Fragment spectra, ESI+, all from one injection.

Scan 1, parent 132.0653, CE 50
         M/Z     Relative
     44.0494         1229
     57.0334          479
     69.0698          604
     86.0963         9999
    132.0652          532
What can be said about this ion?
The ion is C5H10NO3+. Some main peaks are unassigned, so the spectrum may be mixed. The spectrum may be mixed. Elutes at 7.7 min.

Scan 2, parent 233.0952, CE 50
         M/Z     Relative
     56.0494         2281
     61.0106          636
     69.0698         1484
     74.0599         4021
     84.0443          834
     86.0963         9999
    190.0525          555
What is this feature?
Best ion formula, uncertain: C9H17N2O3S+. (p = 0.84) The spectrum may be mixed. Elutes at 7.7 min.
Annotated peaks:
- 56.0494 C3H6N+
- 61.0106 C2H5S+
- 69.0698 C5H9+
- 74.0599 C3H8NO+
- 84.0443 C4H6NO+
- 86.0963 C5H12N+
- 190.0525 C7H12NO3S+ loss of C2H5N

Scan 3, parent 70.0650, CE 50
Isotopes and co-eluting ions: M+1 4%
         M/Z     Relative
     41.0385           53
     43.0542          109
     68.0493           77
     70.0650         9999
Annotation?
The ion is C4H8N+. (p = 0.99). Elutes at 7.8 min.
Annotated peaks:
- 41.0385 C3H5+ loss of CH3N
- 43.0542 C3H7+ loss of HCN
- 70.0650 C4H8N+ (precursor)

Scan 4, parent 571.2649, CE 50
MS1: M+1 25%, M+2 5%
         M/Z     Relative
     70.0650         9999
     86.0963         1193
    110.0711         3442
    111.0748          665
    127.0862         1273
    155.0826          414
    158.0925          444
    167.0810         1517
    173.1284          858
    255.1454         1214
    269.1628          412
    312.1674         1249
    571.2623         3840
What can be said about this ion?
By mass alone: 173.1284 C8H17N2O2+, 167.0810 C8H11N2O2+, 127.0862 C6H11N2O+, 110.0711 C5H8N3+, 86.0963 C5H12N+, 70.0650 C4H8N+. Commonly read as 110.0711 (histidine immonium), 70.0650 (proline immonium), though other structures fit. Elutes at 7.8 min.

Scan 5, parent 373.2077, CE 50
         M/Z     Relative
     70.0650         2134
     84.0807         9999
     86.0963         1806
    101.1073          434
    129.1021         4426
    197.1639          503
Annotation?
Best ion formula, uncertain: C16H29N4O6+. (p = 0.85) The spectrum may be mixed. Elutes at 7.8 min.
Annotated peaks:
- 70.0650 C4H8N+
- 84.0807 C5H10N+
- 86.0963 C5H12N+
- 101.1073 C5H13N2+
- 129.1021 C6H13N2O+
- 197.1639 C11H21N2O+

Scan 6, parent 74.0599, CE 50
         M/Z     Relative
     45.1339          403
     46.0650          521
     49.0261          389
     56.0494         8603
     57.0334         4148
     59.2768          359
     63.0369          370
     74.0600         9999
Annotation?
The ion is C3H8NO+. Possibly formed in the source. (p = 1.00). Elutes at 7.8 min.
Annotated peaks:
- 46.0650 C2H8N+ loss of CO
- 56.0494 C3H6N+ loss of H2O
- 57.0334 C3H5O+ loss of NH3
- 74.0600 C3H8NO+ (precursor)

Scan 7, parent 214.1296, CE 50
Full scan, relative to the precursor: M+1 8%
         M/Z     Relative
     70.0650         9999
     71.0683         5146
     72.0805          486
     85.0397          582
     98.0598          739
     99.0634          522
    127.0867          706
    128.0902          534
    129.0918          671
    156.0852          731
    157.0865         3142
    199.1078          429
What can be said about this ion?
Best ion formula, uncertain: C8H16N5O2+. (p = 0.53). Elutes at 7.8 min.
Annotated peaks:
- 70.0650 C4H8N+
- 72.0805 C4H10N+
- 85.0397 C3H5N2O+
- 98.0598 C5H8NO+
- 127.0867 C6H11N2O+ loss of C2H5N3O

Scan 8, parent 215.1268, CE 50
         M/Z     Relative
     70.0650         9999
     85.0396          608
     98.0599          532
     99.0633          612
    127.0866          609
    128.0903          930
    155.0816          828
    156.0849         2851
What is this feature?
By mass alone: 155.0816 C7H11N2O2+, 70.0650 C4H8N+. Commonly read as 70.0650 (proline immonium), though other structures fit. The spectrum may be mixed. Elutes at 7.8 min.

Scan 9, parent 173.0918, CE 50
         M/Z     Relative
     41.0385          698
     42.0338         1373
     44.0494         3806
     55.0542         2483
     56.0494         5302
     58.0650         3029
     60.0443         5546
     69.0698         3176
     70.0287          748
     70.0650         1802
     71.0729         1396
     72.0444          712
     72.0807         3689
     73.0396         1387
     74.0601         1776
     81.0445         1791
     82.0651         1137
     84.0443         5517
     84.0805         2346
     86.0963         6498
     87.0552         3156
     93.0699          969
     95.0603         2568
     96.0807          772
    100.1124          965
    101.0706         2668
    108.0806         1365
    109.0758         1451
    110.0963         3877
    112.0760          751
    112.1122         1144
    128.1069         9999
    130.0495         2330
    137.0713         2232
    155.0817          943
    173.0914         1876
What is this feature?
The ion is C7H13N2O3+. (p = 0.98) The spectrum may be mixed. Elutes at 7.8 min.
Annotated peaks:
- 41.0385 C3H5+
- 42.0338 C2H4N+
- 44.0494 C2H6N+
- 55.0542 C4H7+
- 56.0494 C3H6N+
- 58.0650 C3H8N+
- 60.0443 C2H6NO+
- 69.0698 C5H9+
- 70.0287 C3H4NO+
- 70.0650 C4H8N+
- 72.0444 C3H6NO+
- 72.0807 C4H10N+
- 73.0396 C2H5N2O+
- 74.0601 C3H8NO+ loss of C4H5NO2
- 81.0445 C4H5N2+ loss of C3H8O3
- 82.0651 C5H8N+ loss of C2H5NO3
- 84.0443 C4H6NO+ loss of C3H7NO2
- 84.0805 C5H10N+ loss of C2H3NO3
- 86.0963 C5H12N+ loss of C2HNO3
- 87.0552 C3H7N2O+ loss of C4H6O2
- 95.0603 C5H7N2+ loss of C2H6O3
- 96.0807 C6H10N+ loss of CH3NO3
- 101.0706 C4H9N2O+ loss of C3H4O2
- 109.0758 C6H9N2+ loss of CH2O2 + H2O
- 112.0760 C6H10NO+ loss of CH3NO2
- 130.0495 C5H8NO3+ loss of C2H5N
- 137.0713 C7H9N2O+ loss of 2 H2O
- 155.0817 C7H11N2O2+ loss of H2O
- 173.0914 C7H13N2O3+ (precursor)

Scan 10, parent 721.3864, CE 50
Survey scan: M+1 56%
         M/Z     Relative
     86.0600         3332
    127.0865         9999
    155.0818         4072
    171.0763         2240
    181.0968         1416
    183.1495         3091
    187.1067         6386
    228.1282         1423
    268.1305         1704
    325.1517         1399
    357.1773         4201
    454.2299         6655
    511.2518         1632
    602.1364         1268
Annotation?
Ion C33H53N8O10+, likely [M+H]+ of C33H52N8O10; structure open. (p = 0.76). Elutes at 7.8 min.
Annotated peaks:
- 86.0600 C4H8NO+
- 127.0865 C6H11N2O+
- 155.0818 C7H11N2O2+
- 171.0763 C7H11N2O3+
- 181.0968 C9H13N2O2+
- 183.1495 C10H19N2O+
- 187.1067 C8H15N2O3+
- 268.1305 C13H14N7+
- 325.1517 C15H17N8O+
- 454.2299 C20H32N5O7+
Possible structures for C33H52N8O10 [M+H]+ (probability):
- 0.12 CC(C)CC(NC(=O)C1CCCN1)C(=O)NCC(=O)N1CCCC1C(=O)N1CC(O)CC1C(=O)NCC(=O)N1CCCC1C(=O)NC(C)C(=O)O (in silico)
- 0.03 CCC(C)C(NC(=O)C1CCCN1)C(=O)NCC(=O)N1CCCC1C(=O)N1CC(O)CC1C(=O)NCC(=O)N1CCCC1C(=O)NC(C)C(=O)O (in silico)
- 0.85 none of these

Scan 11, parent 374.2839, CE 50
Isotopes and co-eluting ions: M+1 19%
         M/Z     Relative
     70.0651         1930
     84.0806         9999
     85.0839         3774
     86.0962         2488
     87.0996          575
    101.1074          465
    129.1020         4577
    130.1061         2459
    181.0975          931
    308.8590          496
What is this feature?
[M+H]+ of C18H36N4O4; a weak lead is Leu-Lys-Leu, CC(C)CC(N)C(=O)NC(CCCCN)C(=O)NC(CC(C)C)C(=O)O or something close to it. What was isolated is the M+1 isotope of that ion. (p = 0.52). Elutes at 7.8 min.

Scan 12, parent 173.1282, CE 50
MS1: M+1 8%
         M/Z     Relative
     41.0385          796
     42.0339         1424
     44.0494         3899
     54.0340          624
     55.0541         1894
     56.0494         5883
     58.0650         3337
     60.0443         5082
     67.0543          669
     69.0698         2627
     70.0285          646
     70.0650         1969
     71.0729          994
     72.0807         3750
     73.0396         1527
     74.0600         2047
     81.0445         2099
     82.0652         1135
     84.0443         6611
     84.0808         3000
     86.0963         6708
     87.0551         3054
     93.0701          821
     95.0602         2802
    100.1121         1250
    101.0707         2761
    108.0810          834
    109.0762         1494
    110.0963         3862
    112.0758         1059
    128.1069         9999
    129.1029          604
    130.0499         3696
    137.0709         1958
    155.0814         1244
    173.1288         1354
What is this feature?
Ion C8H17N2O2+, likely [M+H]+ of C8H16N2O2; structure open. (p = 0.83). Elutes at 7.8 min.
Annotated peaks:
- 41.0385 C3H5+
- 42.0339 C2H4N+
- 44.0494 C2H6N+
- 54.0340 C3H4N+
- 55.0541 C4H7+
- 56.0494 C3H6N+
- 58.0650 C3H8N+
- 60.0443 C2H6NO+
- 67.0543 C5H7+
- 69.0698 C5H9+
- 70.0285 C3H4NO+
- 70.0650 C4H8N+
- 72.0807 C4H10N+
- 73.0396 C2H5N2O+
- 74.0600 C3H8NO+ loss of C5H9NO
- 81.0445 C4H5N2+ loss of C4H12O2
- 82.0652 C5H8N+ loss of C3H9NO2
- 84.0443 C4H6NO+ loss of C4H11NO
- 84.0808 C5H10N+ loss of C3H7NO2
- 86.0963 C5H12N+ loss of C3H5NO2
- 87.0551 C3H7N2O+ loss of C5H10O
- 93.0701 C7H9+ loss of CH8N2O2
- 95.0602 C5H7N2+ loss of C3H10O2
- 100.1121 C6H14N+ loss of C2H3NO2
- 101.0707 C4H9N2O+ loss of C4H8O
- 108.0810 C7H10N+ loss of CH7NO2
- 109.0762 C6H9N2+ loss of C2H8O2
- 110.0963 C7H12N+ loss of CH5NO2
- 112.0758 C6H10NO+ loss of C2H7NO
- 128.1069 C7H14NO+ loss of CH3NO
- 129.1029 C6H13N2O+ loss of C2H4O
- 173.1288 C8H17N2O2+ (precursor)

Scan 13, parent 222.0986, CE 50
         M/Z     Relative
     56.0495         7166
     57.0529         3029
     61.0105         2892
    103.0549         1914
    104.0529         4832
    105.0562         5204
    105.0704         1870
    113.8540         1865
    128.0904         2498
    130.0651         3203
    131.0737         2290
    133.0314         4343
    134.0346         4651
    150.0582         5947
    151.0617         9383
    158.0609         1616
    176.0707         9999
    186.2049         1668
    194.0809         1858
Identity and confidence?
The ion is C8H17N2O3S+. What was isolated is the M+1 isotope of that ion. Elutes at 7.8 min.

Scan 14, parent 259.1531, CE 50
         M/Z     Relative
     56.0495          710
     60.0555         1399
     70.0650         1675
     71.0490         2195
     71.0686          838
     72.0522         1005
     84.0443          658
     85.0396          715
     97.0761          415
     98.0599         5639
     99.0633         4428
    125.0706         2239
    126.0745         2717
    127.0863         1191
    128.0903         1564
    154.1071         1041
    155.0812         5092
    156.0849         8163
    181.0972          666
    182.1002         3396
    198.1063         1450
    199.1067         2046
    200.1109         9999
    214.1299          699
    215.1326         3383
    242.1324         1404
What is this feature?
By mass alone: 127.0863 C6H11N2O+, 125.0706 C6H9N2O+, 98.0599 C5H8NO+, 85.0396 C3H5N2O+, 84.0443 C4H6NO+, 71.0490 C4H7O+, 70.0650 C4H8N+, 56.0495 C3H6N+. Commonly read as 70.0650 (proline immonium), though other structures fit. The spectrum may be mixed. Elutes at 7.8 min.

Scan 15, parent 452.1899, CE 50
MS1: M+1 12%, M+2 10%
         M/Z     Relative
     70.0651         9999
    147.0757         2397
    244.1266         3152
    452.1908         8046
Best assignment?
[M+K]+ of C18H31N5O6; a weak lead is CC(N)C(=O)NC(C(=O)NCC(=O)N1CCCC1C(=O)NC(C)C(=O)O)C(C)C or something close to it. Another ion of the same compound would help confirm this. (p = 0.51). Elutes at 7.8 min.
Annotated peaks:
- 70.0651 C4H8N+
- 147.0757 C5H11N2O3+
- 452.1908 C18H31KN5O6+ (precursor)

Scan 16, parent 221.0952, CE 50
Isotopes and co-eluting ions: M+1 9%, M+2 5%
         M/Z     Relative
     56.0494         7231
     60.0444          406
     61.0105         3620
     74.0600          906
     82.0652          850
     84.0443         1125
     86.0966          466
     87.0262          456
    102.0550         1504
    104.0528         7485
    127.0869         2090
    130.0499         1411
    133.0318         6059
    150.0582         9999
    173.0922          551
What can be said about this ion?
[M+H]+ of C8H16N2O3S; probably Alanyl-methionine, CSCCC(NC(=O)C(C)N)C(=O)O or a near isomer. (p = 0.75). Elutes at 7.8 min.
Annotated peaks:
- 56.0494 C3H6N+
- 60.0444 C2H6NO+
- 61.0105 C2H5S+
- 74.0600 C3H8NO+
- 82.0652 C5H8N+
- 84.0443 C4H6NO+
- 86.0966 C5H12N+
- 87.0262 C4H7S+
- 102.0550 C4H8NO2+
- 104.0528 C4H10NS+
- 127.0869 C6H11N2O+ loss of C2H6O2S
- 130.0499 C5H8NO3+ loss of C3H9NS
- 133.0318 C5H9O2S+ loss of C3H8N2O
- 150.0582 C5H12NO2S+ loss of C3H5NO
- 173.0922 C7H13N2O3+ loss of CH4S
Possible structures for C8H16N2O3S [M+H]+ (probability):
- 0.75 Alanyl-methionine, CSCCC(NC(=O)C(C)N)C(=O)O
- 0.25 none of these

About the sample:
Species: Escherichia coli
MS platform: Thermo Orbitrap Exploris 240
This injection: material: culture supernatant; time: 2 h; strain: clinical isolate; treatment: untreated growth control; timepoint: 2h
Project: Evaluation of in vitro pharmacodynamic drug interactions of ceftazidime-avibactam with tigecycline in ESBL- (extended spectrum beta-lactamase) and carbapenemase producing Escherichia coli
